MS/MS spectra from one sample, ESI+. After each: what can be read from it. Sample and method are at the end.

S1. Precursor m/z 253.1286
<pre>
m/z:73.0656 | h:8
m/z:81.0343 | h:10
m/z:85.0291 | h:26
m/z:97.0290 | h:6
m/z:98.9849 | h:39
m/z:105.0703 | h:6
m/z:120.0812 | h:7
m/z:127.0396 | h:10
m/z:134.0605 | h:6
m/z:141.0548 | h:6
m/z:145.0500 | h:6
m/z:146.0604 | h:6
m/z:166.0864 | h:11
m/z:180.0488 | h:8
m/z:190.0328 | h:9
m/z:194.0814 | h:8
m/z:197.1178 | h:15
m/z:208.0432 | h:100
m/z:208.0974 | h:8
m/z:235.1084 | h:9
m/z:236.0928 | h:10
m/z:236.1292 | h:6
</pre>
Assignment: Ion formula probably C10H21O7+. The call may need more than this one scan. Some main peaks are unassigned, so the spectrum may be mixed. It comes off at 2.4 min.

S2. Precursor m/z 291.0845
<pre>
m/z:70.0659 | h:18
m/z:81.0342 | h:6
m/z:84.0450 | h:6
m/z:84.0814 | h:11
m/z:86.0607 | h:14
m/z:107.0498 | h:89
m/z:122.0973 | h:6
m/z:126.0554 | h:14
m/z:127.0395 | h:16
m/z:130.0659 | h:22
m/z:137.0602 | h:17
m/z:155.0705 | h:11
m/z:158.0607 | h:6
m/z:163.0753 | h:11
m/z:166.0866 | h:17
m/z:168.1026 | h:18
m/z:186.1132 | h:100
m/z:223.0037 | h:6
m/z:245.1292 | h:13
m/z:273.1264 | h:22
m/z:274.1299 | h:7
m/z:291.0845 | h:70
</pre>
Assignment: Small ions: 130.0659 C9H8N+, 127.0395 C6H7O3+, 126.0554 C6H8NO2+, 107.0498 C7H7O+, 86.0607 C4H8NO+, 84.0814 C5H10N+, 84.0450 C4H6NO+, 81.0342 C5H5O+, 70.0659 C4H8N+. Formula: undetermined. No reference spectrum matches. It comes off at 1.5 min.

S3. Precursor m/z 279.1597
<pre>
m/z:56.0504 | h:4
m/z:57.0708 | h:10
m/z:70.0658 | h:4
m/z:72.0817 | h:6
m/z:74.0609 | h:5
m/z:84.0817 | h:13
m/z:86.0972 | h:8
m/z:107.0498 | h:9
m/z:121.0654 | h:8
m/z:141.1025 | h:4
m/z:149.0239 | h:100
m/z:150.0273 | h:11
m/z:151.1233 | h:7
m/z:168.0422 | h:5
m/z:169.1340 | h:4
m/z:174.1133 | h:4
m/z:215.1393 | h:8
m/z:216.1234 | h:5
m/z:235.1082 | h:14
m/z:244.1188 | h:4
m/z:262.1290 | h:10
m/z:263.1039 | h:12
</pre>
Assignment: Small ions: 149.0239 C8H5O3+, 121.0654 C8H9O+, 107.0498 C7H7O+, 86.0972 C5H12N+, 84.0817 C5H10N+, 74.0609 C3H8NO+. Formula: undetermined. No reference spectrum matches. It comes off at 1.7 min.

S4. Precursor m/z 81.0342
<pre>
m/z:51.0238 | h:2 | label:C4H3+ (CH2O lost)
m/z:53.0396 | h:33 | label:C4H5+ (CO lost)
m/z:54.0348 | h:1
m/z:54.0429 | h:3
m/z:55.0552 | h:2
m/z:65.0394 | h:2
m/z:67.0426 | h:6
m/z:79.0550 | h:9
m/z:81.0343 | h:100 | label:C5H5O+ (precursor)
</pre>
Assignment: Ion formula probably C5H5O+. (p = 0.75). It comes off at 1.9 min.

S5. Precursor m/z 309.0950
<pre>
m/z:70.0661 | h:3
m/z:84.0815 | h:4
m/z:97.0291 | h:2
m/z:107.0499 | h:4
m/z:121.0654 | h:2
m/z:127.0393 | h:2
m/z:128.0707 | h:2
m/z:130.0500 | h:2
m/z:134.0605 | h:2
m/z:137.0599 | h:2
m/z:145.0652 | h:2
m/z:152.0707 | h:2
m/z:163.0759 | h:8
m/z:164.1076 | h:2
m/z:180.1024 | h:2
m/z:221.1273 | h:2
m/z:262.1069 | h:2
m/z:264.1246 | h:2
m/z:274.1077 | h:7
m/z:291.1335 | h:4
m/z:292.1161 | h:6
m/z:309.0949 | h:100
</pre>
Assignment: Small ions: 145.0652 C10H9O+, 134.0605 C8H8NO+, 127.0393 C6H7O3+, 121.0654 C8H9O+, 107.0499 C7H7O+, 97.0291 C5H5O2+, 84.0815 C5H10N+. Formula: undetermined. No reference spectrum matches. It comes off at 1.5 min.

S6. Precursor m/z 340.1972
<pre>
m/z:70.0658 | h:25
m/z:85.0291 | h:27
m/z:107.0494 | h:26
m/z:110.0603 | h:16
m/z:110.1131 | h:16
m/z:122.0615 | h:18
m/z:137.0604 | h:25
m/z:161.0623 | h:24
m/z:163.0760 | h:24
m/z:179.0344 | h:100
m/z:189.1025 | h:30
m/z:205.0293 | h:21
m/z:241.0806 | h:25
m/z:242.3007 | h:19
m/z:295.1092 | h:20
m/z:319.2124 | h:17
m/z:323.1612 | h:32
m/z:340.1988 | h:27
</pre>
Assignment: Small ions: 110.0603 C6H8NO+, 107.0494 C7H7O+, 85.0291 C4H5O2+, 70.0658 C4H8N+. Formula: undetermined. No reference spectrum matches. It comes off at 2.6 min.

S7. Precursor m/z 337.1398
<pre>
m/z:70.0659 | h:27 | label:C4H8N+
m/z:72.0816 | h:20 | label:C4H10N+
m/z:84.0814 | h:14 | label:C5H10N+
m/z:85.0291 | h:9 | label:C4H5O2+
m/z:86.0610 | h:7 | label:C4H8NO+
m/z:97.0652 | h:7 | label:C6H9O+
m/z:105.0703 | h:34 | label:C8H9+
m/z:107.0498 | h:100 | label:C7H7O+
m/z:120.0812 | h:35 | label:C8H10N+
m/z:122.0969 | h:39 | label:C8H12N+
m/z:123.0444 | h:7 | label:C7H7O2+
m/z:137.0602 | h:8 | label:C8H9O2+
m/z:141.0913 | h:36 | label:C8H13O2+
m/z:146.0601 | h:7 | label:C9H8NO+
m/z:188.0710 | h:12 | label:C11H10NO2+
m/z:191.1183 | h:8 | label:C11H15N2O+
m/z:229.1555 | h:8
m/z:231.0762 | h:25
m/z:301.1200 | h:8 | label:C16H17N2O4+ (2 H2O lost)
m/z:319.1284 | h:36
m/z:319.1618 | h:7
m/z:337.1403 | h:65 | label:C16H21N2O6+ (precursor)
</pre>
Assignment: C16H21N2O6+; most likely C16H20N2O6 as [M+H]+. No structure assigned. (p = 0.79). It comes off at 2.2 min.

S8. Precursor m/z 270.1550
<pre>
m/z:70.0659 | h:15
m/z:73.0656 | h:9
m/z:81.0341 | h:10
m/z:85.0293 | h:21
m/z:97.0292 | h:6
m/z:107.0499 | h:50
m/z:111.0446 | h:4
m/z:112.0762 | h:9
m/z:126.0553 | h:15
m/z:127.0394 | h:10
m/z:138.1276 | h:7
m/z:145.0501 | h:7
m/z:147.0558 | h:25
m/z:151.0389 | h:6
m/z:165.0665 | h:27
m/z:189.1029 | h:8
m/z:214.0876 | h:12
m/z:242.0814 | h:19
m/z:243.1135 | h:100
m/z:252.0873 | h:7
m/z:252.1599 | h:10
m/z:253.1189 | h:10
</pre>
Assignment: C10H24NO7+; most likely C10H20O7 as [M+NH4]+. No structure assigned. Some main peaks are unassigned, so the spectrum may be mixed. It comes off at 2.2 min.

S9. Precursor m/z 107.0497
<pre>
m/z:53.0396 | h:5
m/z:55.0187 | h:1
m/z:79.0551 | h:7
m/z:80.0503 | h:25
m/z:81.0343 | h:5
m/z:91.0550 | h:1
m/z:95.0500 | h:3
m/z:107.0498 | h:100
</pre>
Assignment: Ion formula C7H7O+; adduct and structure open. It comes off at 1.6 min.

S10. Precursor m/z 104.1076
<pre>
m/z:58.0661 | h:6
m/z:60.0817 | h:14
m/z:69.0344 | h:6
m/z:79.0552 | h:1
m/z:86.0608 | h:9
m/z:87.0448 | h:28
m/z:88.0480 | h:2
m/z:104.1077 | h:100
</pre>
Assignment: Ion formula C5H14NO+; adduct and structure open. Possibly formed in the source. It comes off at 1.7 min.

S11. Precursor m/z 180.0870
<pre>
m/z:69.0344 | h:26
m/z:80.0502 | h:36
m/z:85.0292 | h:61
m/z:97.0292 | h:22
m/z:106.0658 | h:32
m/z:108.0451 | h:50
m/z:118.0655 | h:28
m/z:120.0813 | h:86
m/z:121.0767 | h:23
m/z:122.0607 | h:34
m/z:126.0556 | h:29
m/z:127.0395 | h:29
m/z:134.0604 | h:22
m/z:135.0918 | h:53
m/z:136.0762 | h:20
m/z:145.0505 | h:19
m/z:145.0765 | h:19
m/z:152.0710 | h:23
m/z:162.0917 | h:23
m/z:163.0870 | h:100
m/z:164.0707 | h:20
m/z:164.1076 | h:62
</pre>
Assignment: Ion formula probably C6H14NO5+. Some main peaks are unassigned, so the spectrum may be mixed. It comes off at 2.5 min.

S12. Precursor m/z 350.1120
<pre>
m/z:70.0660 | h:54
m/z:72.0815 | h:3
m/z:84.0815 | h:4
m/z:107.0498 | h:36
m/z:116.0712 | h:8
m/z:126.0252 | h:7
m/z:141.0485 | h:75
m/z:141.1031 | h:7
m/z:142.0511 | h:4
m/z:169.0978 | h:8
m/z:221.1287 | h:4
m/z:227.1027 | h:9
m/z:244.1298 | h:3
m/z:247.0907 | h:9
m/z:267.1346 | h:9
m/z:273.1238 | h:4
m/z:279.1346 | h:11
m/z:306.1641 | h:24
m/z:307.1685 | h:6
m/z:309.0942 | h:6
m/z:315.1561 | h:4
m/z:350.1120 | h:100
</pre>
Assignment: Small ions: 169.0978 C8H13N2O2+, 141.1031 C7H13N2O+, 116.0712 C5H10NO2+, 107.0498 C7H7O+, 84.0815 C5H10N+, 70.0660 C4H8N+. Formula: undetermined. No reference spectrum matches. It comes off at 1.5 min.

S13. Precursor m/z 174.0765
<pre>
m/z:68.0504 | h:27 | label:C4H6N+
m/z:70.0660 | h:16 | label:C4H8N+
m/z:80.0503 | h:100 | label:C5H6N+ (C2H6O4 lost)
m/z:84.0817 | h:29 | label:C5H10N+ (C2H2O4 lost)
m/z:86.0608 | h:17 | label:C4H8NO+ (C3H4O3 lost)
m/z:87.0449 | h:34 | label:C4H7O2+ (C3H5NO2 lost)
m/z:88.0224 | h:16
m/z:98.9849 | h:80
m/z:100.0767 | h:17 | label:C5H10NO+ (C2H2O3 lost)
m/z:108.0451 | h:35 | label:C6H6NO+ (CH6O3 lost)
m/z:110.0609 | h:19 | label:C6H8NO+ (CH2O2 + H2O lost)
m/z:114.0557 | h:14 | label:C5H8NO2+ (C2H4O2 lost)
m/z:126.0555 | h:37 | label:C6H8NO2+ (CH4O2 lost)
m/z:128.0709 | h:29 | label:C6H10NO2+ (CH2O2 lost)
m/z:128.1077 | h:22
m/z:130.0867 | h:16 | label:C6H12NO2+ (CO2 lost)
m/z:146.0820 | h:15 | label:C6H12NO3+ (CO lost)
m/z:147.0922 | h:13
m/z:148.1125 | h:77
m/z:156.0665 | h:14 | label:C7H10NO3+ (H2O lost)
m/z:156.1025 | h:24
m/z:174.0768 | h:54 | label:C7H12NO4+ (precursor)
</pre>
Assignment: Ion formula probably C7H12NO4+. (p = 0.76). It comes off at 2.3 min.

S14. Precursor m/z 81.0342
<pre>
m/z:51.0238 | h:2 | label:C4H3+ (CH2O lost)
m/z:53.0395 | h:34 | label:C4H5+ (CO lost)
m/z:54.0429 | h:3
m/z:67.0424 | h:6
m/z:79.0550 | h:8
m/z:81.0343 | h:100 | label:C5H5O+ (precursor)
</pre>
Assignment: Ion formula probably C5H5O+. (p = 0.75). It comes off at 2.6 min.

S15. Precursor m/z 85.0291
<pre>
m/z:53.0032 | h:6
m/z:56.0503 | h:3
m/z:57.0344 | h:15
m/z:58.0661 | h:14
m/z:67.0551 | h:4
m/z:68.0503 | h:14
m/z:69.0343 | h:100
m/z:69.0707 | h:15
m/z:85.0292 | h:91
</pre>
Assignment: Ion formula probably C4H5O2+. It comes off at 2.0 min.

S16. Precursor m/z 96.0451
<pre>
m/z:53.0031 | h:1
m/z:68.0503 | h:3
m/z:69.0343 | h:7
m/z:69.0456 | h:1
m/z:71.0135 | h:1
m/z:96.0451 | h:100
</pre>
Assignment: Mass differences fit HCN to 69.0343, CO to 68.0503. Small ions: 69.0343 C4H5O+, 68.0503 C4H6N+. Formula: undetermined. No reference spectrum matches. It comes off at 2.7 min.

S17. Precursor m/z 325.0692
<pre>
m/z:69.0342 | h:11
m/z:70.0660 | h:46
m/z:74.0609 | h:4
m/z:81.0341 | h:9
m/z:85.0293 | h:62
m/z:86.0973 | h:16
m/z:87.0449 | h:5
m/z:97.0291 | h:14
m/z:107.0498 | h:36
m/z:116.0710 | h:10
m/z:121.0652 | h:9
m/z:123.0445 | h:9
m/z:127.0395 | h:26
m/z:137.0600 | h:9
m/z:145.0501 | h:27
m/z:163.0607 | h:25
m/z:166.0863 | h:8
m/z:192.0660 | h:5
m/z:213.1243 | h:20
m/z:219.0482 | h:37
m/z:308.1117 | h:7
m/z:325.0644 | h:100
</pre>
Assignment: Small ions: 145.0501 C6H9O4+, 127.0395 C6H7O3+, 123.0445 C7H7O2+, 121.0652 C8H9O+, 116.0710 C5H10NO2+, 107.0498 C7H7O+, 97.0291 C5H5O2+, 87.0449 C4H7O2+, 86.0973 C5H12N+, 85.0293 C4H5O2+, 81.0341 C5H5O+, 74.0609 C3H8NO+, 70.0660 C4H8N+, 69.0342 C4H5O+. Formula: undetermined. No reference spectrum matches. It comes off at 1.6 min.

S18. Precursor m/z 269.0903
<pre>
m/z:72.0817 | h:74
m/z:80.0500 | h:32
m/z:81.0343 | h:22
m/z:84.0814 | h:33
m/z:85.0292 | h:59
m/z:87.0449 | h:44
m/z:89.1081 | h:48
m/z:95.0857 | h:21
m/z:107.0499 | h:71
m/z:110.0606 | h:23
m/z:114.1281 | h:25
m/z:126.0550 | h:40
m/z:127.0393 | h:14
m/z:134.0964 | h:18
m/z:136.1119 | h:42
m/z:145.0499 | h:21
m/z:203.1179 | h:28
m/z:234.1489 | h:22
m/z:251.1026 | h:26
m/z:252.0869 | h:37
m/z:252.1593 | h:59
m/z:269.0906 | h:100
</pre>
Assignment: Small ions: 127.0393 C6H7O3+, 114.1281 C7H16N+, 110.0606 C6H8NO+, 107.0499 C7H7O+, 95.0857 C7H11+, 89.1081 C4H13N2+, 87.0449 C4H7O2+, 85.0292 C4H5O2+, 84.0814 C5H10N+, 81.0343 C5H5O+, 80.0500 C5H6N+, 72.0817 C4H10N+. Formula: undetermined. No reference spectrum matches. It comes off at 2.1 min.

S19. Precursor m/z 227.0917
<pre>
m/z:70.0659 | h:4
m/z:71.0499 | h:4
m/z:100.1128 | h:5
m/z:107.0497 | h:6 | label:C7H7O+
m/z:109.0289 | h:5 | label:C6H5O2+
m/z:112.0761 | h:4
m/z:125.0603 | h:21 | label:C7H9O2+
m/z:136.0760 | h:4
m/z:138.0917 | h:7
m/z:141.0550 | h:13 | label:C7H9O3+ (C4H6O2 lost)
m/z:153.0550 | h:100 | label:C8H9O3+ (C3H6O2 lost)
m/z:154.0585 | h:12
m/z:155.0344 | h:5 | label:C7H7O4+ (C4H8O lost)
m/z:167.0707 | h:10 | label:C9H11O3+ (C2H4O2 lost)
m/z:169.0500 | h:45 | label:C8H9O4+ (C3H6O lost)
m/z:170.0578 | h:26 | label:C8H10O4+•
m/z:182.0817 | h:7
m/z:192.0645 | h:4
m/z:195.0661 | h:5 | label:C10H11O4+ (CH4O lost)
m/z:210.0764 | h:19
m/z:210.1117 | h:5
m/z:227.0908 | h:12 | label:C11H15O5+ (precursor)
</pre>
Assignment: Tentatively 2,6-dimethoxy-1-acetonylquinol, COC1=CC(=O)C=C(OC)C1(O)CC(C)=O or a related isomer (C11H14O5, [M+H]+). (p = 0.50). It comes off at 2.1 min.
Candidates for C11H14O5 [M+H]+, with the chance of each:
- 2,6-dimethoxy-1-acetonylquinol, COC1=CC(=O)C=C(OC)C1(O)CC(C)=O: 0.28
- (2'-oxodelitpyrone A, CCC(=O)C(O)c1c(OC)cc(=O)oc1C: 0.03
- other: 0.69

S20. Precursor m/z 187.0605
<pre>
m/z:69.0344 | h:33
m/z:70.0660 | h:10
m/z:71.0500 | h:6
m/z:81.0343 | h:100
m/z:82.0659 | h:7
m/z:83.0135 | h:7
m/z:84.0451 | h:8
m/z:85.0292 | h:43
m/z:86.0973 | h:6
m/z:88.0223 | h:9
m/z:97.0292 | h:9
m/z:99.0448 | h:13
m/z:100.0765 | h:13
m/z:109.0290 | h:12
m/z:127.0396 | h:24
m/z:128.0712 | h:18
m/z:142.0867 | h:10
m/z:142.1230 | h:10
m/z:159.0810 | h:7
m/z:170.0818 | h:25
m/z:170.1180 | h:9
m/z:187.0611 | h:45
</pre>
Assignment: Mass differences fit C2H4O2 to 127.0396. Small ions: 127.0396 C6H7O3+, 109.0290 C6H5O2+, 99.0448 C5H7O2+, 97.0292 C5H5O2+, 85.0292 C4H5O2+, 84.0451 C4H6NO+, 83.0135 C4H3O2+, 82.0659 C5H8N+, 81.0343 C5H5O+, 71.0500 C4H7O+, 69.0344 C4H5O+. Formula: undetermined. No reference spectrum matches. It comes off at 1.4 min.

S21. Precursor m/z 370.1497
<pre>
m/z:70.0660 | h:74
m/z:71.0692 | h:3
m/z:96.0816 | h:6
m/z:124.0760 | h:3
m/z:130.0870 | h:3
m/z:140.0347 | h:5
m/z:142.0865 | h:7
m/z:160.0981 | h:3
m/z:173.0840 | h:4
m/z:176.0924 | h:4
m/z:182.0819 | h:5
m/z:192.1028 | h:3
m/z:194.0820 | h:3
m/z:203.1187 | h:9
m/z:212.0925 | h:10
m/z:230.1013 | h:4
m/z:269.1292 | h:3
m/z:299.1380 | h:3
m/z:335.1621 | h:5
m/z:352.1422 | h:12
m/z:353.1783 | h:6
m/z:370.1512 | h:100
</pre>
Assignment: Candidate ion formulas, none certain: C17H24NO8+ (77% of fragment height). Top candidate: [M+H]+ of C17H23NO8. Under C17H24NO8+: main product ions: 352.1422 C17H22NO7+, 212.0925 C10H14NO4+, 182.0819 C9H12NO3+, 176.0924 C7H14NO4+, 160.0981 C7H14NO3+, 142.0865 C7H12NO2+, 140.0347 C6H6NO3+, 124.0760 C7H10NO+, 96.0816 C6H10N+, 70.0660 C4H8N+. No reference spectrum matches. It comes off at 1.9 min.

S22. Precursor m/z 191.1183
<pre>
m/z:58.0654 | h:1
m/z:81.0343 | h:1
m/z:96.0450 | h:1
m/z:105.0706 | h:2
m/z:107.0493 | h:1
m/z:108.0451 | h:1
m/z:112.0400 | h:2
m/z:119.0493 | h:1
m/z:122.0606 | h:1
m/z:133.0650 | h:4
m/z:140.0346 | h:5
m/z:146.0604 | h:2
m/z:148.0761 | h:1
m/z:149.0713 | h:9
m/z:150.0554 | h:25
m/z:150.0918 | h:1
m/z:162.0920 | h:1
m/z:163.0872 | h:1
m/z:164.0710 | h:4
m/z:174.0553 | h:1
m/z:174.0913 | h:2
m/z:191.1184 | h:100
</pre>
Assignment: Ion formula probably C11H15N2O+. It comes off at 2.6 min.

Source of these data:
Species: Cyrtopodium glutiniferum
Mass spectrometer: Q Exactive Plus
Preparation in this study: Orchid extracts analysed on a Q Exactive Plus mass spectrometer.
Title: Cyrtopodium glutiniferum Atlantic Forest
